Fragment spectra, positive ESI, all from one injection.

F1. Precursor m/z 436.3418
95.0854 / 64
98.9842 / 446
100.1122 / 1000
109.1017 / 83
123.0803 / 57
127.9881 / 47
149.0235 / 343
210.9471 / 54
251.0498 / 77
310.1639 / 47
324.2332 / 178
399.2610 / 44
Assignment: Best ion formula, uncertain: C26H46NO4+. This spectrum alone may not be enough to confirm it. Confidence 0.61. RT = 36.9 min.
Assigned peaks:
  95.0854 C7H11+
  109.1017 C8H13+
  123.0803 C8H11O+
  149.0235 C8H5O3+

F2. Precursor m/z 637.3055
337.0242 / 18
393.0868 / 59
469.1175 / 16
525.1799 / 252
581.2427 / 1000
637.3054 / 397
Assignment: Mass differences fit C4H8 to 581.2427. Formula candidates: C29H49O15+ (score 0.89, explains 100%). Top candidate: [M+H]+ of C29H48O15. If C29H49O15+: main product ions: 581.2427 C25H41O15+, 525.1799 C21H33O15+, 393.0868 C11H21O15+. RT = 34.0 min

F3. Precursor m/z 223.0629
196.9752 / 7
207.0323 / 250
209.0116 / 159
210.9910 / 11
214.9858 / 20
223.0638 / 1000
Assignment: Likely siloxane background ion. Confidence 0.95. RT = 35.3 min

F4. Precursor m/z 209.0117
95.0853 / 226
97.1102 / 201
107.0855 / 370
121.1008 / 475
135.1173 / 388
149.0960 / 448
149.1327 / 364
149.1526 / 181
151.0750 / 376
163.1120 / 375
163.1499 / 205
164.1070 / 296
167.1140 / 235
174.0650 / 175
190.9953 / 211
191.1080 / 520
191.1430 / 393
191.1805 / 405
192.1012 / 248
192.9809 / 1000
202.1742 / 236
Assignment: Not annotated. RT = 32.3 min

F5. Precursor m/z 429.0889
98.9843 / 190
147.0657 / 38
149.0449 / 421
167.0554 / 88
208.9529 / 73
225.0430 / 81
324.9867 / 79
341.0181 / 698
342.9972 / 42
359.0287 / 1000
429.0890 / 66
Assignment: Likely siloxane background ion. Confidence 0.95. RT = 34.4 min

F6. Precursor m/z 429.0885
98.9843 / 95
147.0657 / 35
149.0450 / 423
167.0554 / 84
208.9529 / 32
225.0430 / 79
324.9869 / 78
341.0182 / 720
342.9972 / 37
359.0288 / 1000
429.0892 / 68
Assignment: Likely siloxane background ion. Confidence 0.95. RT = 36.5 min

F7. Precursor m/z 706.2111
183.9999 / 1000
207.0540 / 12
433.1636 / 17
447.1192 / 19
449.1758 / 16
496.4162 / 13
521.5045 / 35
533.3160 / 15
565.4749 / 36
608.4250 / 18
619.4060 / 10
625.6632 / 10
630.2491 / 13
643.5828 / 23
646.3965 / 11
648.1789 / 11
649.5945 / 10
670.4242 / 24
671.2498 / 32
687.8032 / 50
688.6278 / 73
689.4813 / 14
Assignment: Formula candidates: C40H36NO9S+ (score 0.12, explains 40%). RT = 35.9 min

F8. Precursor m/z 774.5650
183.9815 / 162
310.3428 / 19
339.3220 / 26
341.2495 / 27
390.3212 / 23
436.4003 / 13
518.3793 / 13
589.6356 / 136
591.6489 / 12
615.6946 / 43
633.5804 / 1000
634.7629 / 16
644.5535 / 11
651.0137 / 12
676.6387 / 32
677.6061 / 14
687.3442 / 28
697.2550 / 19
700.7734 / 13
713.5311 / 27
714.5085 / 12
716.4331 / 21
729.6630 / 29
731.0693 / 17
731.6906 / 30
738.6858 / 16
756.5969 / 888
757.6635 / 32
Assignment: Best ion formula, uncertain: C42H81NO9P+. This scan alone may not settle the call. Much of the strong signal is not assigned to this ion. RT = 34.3 min

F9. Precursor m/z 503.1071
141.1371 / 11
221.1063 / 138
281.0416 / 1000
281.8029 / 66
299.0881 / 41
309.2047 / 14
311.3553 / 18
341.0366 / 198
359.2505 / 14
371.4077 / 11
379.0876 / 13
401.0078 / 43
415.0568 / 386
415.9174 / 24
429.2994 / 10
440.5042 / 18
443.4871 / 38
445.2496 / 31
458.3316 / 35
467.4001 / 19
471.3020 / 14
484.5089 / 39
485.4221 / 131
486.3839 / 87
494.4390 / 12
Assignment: Likely siloxane background ion. This scan alone may not settle the call. Confidence 0.93. RT = 35.3 min

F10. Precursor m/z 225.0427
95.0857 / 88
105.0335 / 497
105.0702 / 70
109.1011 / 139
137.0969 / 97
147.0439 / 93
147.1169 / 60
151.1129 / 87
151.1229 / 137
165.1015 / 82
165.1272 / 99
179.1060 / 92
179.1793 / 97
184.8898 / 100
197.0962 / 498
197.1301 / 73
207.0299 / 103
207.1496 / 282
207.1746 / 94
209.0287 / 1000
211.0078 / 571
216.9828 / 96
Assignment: Low-mass fragments fit 105.0702 C8H9+. RT = 35.3 min

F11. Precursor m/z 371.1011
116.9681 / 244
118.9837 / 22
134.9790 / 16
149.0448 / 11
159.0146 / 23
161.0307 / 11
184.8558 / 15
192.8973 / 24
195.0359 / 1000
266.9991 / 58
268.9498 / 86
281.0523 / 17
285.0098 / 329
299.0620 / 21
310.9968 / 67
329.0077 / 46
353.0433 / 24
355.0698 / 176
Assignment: Likely siloxane background ion. This scan alone may not settle the call. Confidence 0.93. RT = 35.4 min

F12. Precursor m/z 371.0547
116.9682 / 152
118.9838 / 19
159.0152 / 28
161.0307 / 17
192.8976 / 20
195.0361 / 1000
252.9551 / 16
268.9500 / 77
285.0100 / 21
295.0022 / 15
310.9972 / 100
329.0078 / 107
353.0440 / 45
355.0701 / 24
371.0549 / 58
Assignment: Likely metal adduct ion. Confidence 0.78. RT = 32.2 min

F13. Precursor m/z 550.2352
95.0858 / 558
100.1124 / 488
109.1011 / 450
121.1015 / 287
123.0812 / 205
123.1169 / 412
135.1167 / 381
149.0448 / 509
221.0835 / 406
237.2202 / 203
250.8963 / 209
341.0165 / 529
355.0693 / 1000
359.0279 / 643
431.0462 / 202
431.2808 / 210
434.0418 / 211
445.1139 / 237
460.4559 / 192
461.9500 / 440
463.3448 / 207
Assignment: Likely siloxane background ion. This scan alone may not settle the call. Confidence 0.93. RT = 34.6 min

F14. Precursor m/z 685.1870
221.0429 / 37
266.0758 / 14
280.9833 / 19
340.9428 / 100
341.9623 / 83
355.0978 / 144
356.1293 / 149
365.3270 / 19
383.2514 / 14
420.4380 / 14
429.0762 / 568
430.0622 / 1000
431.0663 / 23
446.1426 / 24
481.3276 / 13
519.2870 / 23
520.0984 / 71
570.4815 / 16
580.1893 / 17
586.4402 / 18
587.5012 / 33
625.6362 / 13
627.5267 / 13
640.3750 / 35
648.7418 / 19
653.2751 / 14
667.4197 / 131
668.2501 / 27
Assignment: Likely siloxane background ion. This scan alone may not settle the call. Confidence 0.93. RT = 35.2 min

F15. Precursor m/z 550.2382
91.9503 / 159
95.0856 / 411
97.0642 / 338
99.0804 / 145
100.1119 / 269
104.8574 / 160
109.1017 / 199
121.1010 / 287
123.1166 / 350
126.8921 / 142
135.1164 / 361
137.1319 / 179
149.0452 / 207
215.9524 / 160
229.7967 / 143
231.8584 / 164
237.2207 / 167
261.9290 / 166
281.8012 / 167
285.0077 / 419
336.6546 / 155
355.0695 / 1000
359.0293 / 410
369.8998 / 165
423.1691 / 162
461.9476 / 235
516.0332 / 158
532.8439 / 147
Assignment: Likely siloxane background ion. This scan alone may not settle the call. Confidence 0.81. RT = 35.7 min

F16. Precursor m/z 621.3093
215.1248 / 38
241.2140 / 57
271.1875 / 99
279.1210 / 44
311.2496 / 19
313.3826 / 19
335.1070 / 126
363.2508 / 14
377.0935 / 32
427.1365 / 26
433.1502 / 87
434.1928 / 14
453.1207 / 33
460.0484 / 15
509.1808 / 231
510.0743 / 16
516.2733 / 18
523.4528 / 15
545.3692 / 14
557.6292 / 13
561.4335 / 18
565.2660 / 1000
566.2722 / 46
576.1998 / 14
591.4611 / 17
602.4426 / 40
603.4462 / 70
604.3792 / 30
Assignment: The ion is C33H51O7P2+. This scan alone may not settle the call. RT = 36.3 min

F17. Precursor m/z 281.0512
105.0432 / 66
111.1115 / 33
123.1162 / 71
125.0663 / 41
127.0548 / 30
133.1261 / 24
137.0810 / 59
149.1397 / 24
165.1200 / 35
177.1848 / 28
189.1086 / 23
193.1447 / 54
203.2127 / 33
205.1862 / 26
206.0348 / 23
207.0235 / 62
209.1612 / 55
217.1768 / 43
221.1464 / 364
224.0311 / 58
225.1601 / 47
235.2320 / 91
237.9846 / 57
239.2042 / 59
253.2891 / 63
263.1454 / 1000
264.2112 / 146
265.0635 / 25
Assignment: Unknown. RT = 36.7 min

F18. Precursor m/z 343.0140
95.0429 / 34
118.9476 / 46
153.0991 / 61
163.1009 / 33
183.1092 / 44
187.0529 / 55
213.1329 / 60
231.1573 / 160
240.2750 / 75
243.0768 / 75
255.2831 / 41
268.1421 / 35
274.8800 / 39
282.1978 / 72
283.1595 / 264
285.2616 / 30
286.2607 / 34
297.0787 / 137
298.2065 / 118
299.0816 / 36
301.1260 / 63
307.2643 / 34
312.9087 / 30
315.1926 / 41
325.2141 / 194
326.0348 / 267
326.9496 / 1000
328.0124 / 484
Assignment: Likely inorganic or metal-containing ion. This scan alone may not settle the call. Confidence 0.78. RT = 35.2 min

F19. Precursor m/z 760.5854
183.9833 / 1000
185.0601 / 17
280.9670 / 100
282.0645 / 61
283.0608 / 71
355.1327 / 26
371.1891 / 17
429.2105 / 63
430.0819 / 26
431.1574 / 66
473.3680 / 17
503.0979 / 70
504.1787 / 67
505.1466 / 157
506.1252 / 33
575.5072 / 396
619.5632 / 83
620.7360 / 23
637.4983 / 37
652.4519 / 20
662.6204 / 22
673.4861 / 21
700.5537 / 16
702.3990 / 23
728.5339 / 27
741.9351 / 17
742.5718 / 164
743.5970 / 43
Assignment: Best ion formula, uncertain: C42H83NO8P+. Much of the strong signal is not assigned to this ion. RT = 36.3 min

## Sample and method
Organism or sample type: Mus musculus
MS platform: LTQ Orbitrap Velos Pro
Preparation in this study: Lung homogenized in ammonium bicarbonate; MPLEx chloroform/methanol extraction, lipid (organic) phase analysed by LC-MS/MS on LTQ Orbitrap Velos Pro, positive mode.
Material: lung
Method: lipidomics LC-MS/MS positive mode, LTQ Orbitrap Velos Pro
Time: 4 days
Data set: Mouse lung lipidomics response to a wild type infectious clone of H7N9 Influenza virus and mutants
